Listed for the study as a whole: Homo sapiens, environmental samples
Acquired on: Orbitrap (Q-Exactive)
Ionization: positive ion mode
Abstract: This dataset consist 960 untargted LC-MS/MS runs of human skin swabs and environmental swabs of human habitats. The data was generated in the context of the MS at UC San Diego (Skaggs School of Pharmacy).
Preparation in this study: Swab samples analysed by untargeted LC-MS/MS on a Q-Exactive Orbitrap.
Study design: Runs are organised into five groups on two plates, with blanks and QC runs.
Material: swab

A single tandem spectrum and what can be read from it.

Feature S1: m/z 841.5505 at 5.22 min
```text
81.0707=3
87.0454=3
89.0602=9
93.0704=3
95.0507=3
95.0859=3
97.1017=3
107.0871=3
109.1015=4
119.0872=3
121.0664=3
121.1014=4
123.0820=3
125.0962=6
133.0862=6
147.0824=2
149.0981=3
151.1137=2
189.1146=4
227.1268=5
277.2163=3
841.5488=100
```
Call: Best ion formula, uncertain: C40H82NaO16+. This ion alone may not settle the call.
